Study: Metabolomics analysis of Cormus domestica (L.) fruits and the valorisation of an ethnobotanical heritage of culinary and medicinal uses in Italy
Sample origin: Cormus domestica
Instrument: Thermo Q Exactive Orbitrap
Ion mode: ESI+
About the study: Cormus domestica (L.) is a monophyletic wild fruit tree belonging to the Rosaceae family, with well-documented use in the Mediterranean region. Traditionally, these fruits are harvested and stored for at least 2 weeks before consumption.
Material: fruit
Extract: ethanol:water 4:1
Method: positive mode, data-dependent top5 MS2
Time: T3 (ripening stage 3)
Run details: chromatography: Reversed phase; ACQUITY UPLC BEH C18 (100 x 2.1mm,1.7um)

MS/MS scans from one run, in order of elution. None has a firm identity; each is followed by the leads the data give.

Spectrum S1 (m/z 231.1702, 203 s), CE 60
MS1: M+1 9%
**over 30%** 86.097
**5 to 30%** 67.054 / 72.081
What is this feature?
Tentatively H-Ile-Val-OH, CCC(C)C(N)C(=O)NC(C(=O)O)C(C)C or a related isomer (C11H22N2O3, [M+H]+). Likely class: Carboxylic acids and derivatives.
Peak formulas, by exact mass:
  m/z 86.097 C5H12N+
  m/z 72.081 C4H10N+
  m/z 67.054 C5H7+
Chance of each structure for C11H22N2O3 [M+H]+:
  H-Ile-Val-OH, CCC(C)C(N)C(=O)NC(C(=O)O)C(C)C 0.51
  Leucylvaline, CC(C)CC(N)C(=O)NC(C(=O)O)C(C)C 0.06
  other 0.43

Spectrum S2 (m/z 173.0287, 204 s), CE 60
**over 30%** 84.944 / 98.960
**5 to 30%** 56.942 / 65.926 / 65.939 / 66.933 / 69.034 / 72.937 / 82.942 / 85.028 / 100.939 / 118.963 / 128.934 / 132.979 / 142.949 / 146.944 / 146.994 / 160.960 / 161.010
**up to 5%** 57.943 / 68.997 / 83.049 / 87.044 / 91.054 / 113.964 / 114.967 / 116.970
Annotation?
Reads as inorganic or metal-containing ion. The spectrum may be mixed.

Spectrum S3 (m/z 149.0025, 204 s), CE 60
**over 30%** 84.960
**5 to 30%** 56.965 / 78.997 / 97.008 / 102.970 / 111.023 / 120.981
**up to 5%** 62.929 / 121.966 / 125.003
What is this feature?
Probably not a sample metabolite as such: calcium adduct ion, CaC5H5N2O+. The spectrum may be mixed.

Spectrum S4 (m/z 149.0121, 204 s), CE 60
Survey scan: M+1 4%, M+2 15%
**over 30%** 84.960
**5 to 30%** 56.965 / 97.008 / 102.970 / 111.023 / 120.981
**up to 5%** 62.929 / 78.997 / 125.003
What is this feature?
Probably not a sample metabolite as such: calcium adduct ion, CaC3H9O4+.

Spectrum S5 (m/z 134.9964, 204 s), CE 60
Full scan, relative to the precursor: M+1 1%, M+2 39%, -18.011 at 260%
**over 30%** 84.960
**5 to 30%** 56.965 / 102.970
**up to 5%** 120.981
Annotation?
Probably not a sample metabolite as such: calcium adduct ion, CaC2H7O4+.

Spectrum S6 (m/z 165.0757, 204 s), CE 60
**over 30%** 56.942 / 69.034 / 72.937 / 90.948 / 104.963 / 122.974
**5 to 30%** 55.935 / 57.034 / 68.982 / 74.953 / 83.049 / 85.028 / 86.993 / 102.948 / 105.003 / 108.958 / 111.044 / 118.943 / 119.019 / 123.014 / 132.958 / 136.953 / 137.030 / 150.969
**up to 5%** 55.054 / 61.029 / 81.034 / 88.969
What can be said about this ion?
Likely formula C6H12O5 ([M+H]+, ion C6H13O5+). Some main peaks are unassigned, so the spectrum may be mixed. The spectrum may be mixed.

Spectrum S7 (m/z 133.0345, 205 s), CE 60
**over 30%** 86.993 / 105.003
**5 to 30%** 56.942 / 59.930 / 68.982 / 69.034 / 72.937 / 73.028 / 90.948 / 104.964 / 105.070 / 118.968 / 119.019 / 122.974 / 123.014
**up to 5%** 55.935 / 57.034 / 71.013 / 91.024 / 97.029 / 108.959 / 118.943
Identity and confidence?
Probably not a sample metabolite as such: magnesium adduct ion, MgC3H9O4+. The spectrum may be mixed.

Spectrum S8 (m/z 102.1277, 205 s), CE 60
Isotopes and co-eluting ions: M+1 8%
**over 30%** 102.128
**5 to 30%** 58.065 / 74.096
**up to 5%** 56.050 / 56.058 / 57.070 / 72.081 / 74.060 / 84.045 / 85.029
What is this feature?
[M+H]+ of C6H15N; best candidate, uncertain: Triethylamine, CCN(CC)CC. Likely class: Organonitrogen compounds.
Peak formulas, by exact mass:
  m/z 102.128 C6H16N+ precursor
  m/z 74.096 C4H12N+ (C2H4 lost)
  m/z 72.081 C4H10N+ (C2H6 lost)
  m/z 58.065 C3H8N+ (C3H8 lost)
  m/z 57.070 C4H9+ (C2H7N lost)
Chance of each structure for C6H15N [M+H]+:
  Triethylamine, CCN(CC)CC 0.62
  other 0.38
